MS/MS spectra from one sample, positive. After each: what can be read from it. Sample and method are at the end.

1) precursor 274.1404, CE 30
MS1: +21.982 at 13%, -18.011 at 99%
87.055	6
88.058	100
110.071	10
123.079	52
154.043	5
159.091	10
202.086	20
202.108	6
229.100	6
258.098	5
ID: By mass alone: 110.071 C5H8N3+, 87.055 C3H7N2O+. tR 5.6 min.

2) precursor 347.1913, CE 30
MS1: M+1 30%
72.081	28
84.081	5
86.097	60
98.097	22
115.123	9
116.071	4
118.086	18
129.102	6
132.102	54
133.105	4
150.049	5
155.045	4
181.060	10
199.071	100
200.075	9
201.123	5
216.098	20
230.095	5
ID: Best ion formula, uncertain: C14H27N4O6+. tR 5.5 min.
Fragment ions: 72.081 = C4H10N+ | 84.081 = C5H10N+ | 86.097 = C5H12N+ | 98.097 = C6H12N+ | 115.123 = C6H15N2+ | 116.071 = C5H10NO2+ | 118.086 = C5H12NO2+ | 129.102 = C6H13N2O+ | 132.102 = C6H14NO2+ | 155.045 = C6H7N2O3+ (loss of C8H20N2O3) | 181.060 = C8H9N2O3+ (loss of C6H18N2O3) | 199.071 = C8H11N2O4+ (loss of C6H16N2O2) | 201.123 = C9H17N2O3+ (loss of C5H10N2O3) | 216.098 = C8H14N3O4+ (loss of C6H13NO2)

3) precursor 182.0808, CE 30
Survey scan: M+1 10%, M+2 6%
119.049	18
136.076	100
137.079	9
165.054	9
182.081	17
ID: [M+H]+ of C9H11NO3; probably Tyrosine, NC(Cc1ccc(O)cc1)C(=O)O or a near isomer. Likely class: Carboxylic acids and derivatives. tR 5.3 min.
Structure candidates for C9H11NO3 [M+H]+, most likely first: Tyrosine, NC(Cc1ccc(O)cc1)C(=O)O, p=44% | something else, p=56%
Fragment ions: 119.049 = C8H7O+ (loss of CH5NO2) | 136.076 = C8H10NO+ (loss of CH2O2) | 165.054 = C9H9O3+ (loss of NH3) | 182.081 = C9H12NO3+ (precursor)

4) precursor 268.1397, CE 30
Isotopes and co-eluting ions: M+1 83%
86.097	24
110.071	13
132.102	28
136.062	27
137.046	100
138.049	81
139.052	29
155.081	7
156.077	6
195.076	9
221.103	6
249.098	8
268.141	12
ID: By mass alone: 156.077 C6H10N3O2+, 137.046 C5H5N4O+, 136.062 C5H6N5+, 132.102 C6H14NO2+, 110.071 C5H8N3+, 86.097 C5H12N+. tR 5.3 min.

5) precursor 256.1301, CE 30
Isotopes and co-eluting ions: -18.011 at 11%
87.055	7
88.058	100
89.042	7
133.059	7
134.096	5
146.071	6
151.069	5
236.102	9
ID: By mass alone: 87.055 C3H7N2O+. tR 5.4 min.

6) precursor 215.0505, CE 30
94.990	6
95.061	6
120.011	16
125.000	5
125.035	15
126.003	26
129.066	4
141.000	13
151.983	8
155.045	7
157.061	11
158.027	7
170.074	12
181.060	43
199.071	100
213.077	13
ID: By mass alone: 95.061 C5H7N2+. tR 5.4 min.

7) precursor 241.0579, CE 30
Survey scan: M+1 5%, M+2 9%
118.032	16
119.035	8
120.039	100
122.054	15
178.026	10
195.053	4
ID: Best ion formula, uncertain: C7H15N2O3S2+. What was isolated is the M+2 isotope of that ion. tR 5.6 min.

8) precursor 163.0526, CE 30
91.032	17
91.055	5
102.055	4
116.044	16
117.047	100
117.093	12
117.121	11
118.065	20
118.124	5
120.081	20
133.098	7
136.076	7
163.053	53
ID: Best ion formula, uncertain: C5H11N2O2S+. The call may need more than this one scan. tR 5.4 min.
Structure candidates for C5H10N2O2S [M+H]+, most likely first: 2-amino-3-(2-iminoethylsulfanyl)propanoic acid, N=CCSCC(N)C(=O)O, p=10% | NCC1NC(C(=O)O)CS1 (in silico), p=3% | something else, p=87%
Fragment ions: 91.032 = C2H7N2S+ (loss of C3H4O2) | 102.055 = C4H8NO2+ (loss of CH3NS) | 117.047 = C4H9N2S+ (loss of CH2O2) | 163.053 = C5H11N2O2S+ (precursor)

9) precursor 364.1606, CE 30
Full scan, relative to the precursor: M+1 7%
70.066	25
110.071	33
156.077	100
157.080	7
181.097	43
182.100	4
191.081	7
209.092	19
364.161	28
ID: C16H22N5O5+; most likely C16H21N5O5 as [M+H]+. No structure assigned. Likely class: Polypeptides. tR 5.6 min.
Structure candidates, most likely first: O=C1CCC(C(=O)N2CCCC2C(=O)NC(Cc2cnc[nH]2)C(=O)O)N1 as [M+H]+ (in silico), p=17% | NC(CCC(=O)O)C(=O)N1CCCC1C(=O)NC(Cc1cnc[nH]1)C(=O)O as [M+H-H2O]+, p=8% | O=C1CCC(C(=O)NC(CC2C=NC=N2)C(=O)N2CCCC2C(=O)O)N1 as [M+H]+, p=3% | something else, p=72%
Fragment ions: 70.066 = C4H8N+ | 110.071 = C5H8N3+ | 156.077 = C6H10N3O2+ | 181.097 = C9H13N2O2+ (loss of C7H9N3O3) | 191.081 = C10H11N2O2+ (loss of C6H11N3O3) | 209.092 = C10H13N2O3+ (loss of C6H9N3O2) | 364.161 = C16H22N5O5+ (precursor)

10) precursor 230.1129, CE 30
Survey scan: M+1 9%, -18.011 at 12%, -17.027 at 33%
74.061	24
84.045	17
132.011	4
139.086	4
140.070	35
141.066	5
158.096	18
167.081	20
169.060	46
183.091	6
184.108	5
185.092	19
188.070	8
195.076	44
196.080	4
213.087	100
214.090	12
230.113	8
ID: Best ion formula, uncertain: C9H16N3O4+. tR 5.3 min.
Fragment ions: 74.061 = C3H8NO+ (loss of C6H8N2O3) | 84.045 = C4H6NO+ (loss of C5H10N2O3) | 139.086 = C7H11N2O+ (loss of C2H5NO3) | 140.070 = C7H10NO2+ (loss of C2H6N2O2) | 141.066 = C6H9N2O2+ (loss of C3H7NO2) | 167.081 = C8H11N2O2+ (loss of CH5NO2) | 169.060 = C7H9N2O3+ (loss of C2H7NO) | 184.108 = C8H14N3O2+ (loss of CH2O2) | 185.092 = C8H13N2O3+ (loss of CH3NO) | 195.076 = C9H11N2O3+ (loss of H2O + NH3) | 213.087 = C9H13N2O4+ (loss of NH3) | 230.113 = C9H16N3O4+ (precursor)

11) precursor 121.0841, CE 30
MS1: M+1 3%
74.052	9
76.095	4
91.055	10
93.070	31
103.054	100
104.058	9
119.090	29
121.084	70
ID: Ion formula C8H10N+; adduct and structure open. What was isolated is the M+1 isotope of that ion. tR 5.5 min.

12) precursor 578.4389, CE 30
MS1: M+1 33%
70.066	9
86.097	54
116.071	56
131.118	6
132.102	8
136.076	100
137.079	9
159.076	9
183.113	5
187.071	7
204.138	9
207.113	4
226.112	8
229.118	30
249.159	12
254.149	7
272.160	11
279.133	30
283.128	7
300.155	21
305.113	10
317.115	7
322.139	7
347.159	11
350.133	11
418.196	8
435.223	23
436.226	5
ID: By mass alone: 159.076 C6H11N2O3+, 136.076 C8H10NO+, 132.102 C6H14NO2+, 131.118 C6H15N2O+, 116.071 C5H10NO2+, 86.097 C5H12N+, 70.066 C4H8N+. tR 5.6 min.

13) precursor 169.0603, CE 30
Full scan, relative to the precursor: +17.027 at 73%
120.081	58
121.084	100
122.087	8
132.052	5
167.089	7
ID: Best ion formula, uncertain: C7H9N2O3+. Possibly formed in the source. Some main peaks are unassigned, so the spectrum may be mixed. tR 5.2 min.

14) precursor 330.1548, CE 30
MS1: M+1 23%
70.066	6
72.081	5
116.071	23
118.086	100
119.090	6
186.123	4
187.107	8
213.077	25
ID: By mass alone: 118.086 C5H12NO2+, 116.071 C5H10NO2+, 72.081 C4H10N+, 70.066 C4H8N+. Tentative formulas, best first: C15H24NO7+ (score 0.74, explains 65%). tR 5.6 min.

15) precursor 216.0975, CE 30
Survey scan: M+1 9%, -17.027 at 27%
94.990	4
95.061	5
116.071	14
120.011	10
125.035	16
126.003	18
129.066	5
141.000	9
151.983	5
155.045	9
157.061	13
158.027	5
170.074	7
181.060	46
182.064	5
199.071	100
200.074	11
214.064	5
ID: C8H14N3O4+; most likely C8H13N3O4 as [M+H]+. No structure assigned. tR 5.4 min.
Fragment ions: 95.061 = C5H7N2+ (loss of C3H7NO4) | 116.071 = C5H10NO2+ (loss of C3H4N2O2) | 125.035 = C5H5N2O2+ (loss of C3H9NO2) | 129.066 = C5H9N2O2+ (loss of C3H5NO2) | 155.045 = C6H7N2O3+ (loss of C2H7NO) | 157.061 = C6H9N2O3+ (loss of C2H5NO) | 181.060 = C8H9N2O3+ (loss of H2O + NH3) | 199.071 = C8H11N2O4+ (loss of NH3)

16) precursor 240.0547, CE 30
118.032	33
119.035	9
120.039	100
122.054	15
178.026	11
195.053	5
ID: Best ion formula, uncertain: C7H15N2O3S2+. What was isolated is the M+1 isotope of that ion. tR 5.4 min.

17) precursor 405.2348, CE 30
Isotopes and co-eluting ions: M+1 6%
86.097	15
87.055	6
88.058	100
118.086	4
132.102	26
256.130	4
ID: By mass alone: 132.102 C6H14NO2+, 87.055 C3H7N2O+, 86.097 C5H12N+. tR 5.5 min.

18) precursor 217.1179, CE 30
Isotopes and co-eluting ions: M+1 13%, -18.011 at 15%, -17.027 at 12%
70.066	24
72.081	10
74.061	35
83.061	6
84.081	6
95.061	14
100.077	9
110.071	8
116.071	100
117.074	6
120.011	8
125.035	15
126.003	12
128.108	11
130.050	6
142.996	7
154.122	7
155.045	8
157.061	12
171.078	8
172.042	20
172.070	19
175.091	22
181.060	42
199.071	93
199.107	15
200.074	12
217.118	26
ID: C9H17N2O4+; most likely C9H16N2O4 as [M+H]+. No structure assigned. tR 5.3 min.

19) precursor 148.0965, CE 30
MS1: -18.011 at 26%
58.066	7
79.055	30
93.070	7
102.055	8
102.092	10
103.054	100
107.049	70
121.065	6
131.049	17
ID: Ion formula C6H14NO3+; adduct and structure open. Some main peaks are unassigned, so the spectrum may be mixed. tR 5.2 min.

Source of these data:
Organism or sample type: Mus musculus gut microbiota
Mass spectrometer: Thermo Q Exactive Orbitrap
Method: HILIC positive mode
Dose: 4 g/L
Time: 24 h
Treatment: 13C-inulin
Material: culture medium of fecal microbiota
This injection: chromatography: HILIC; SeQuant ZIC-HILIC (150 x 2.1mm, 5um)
Project: Analysis of metabolites in gut microbioal culture media and microbial cells
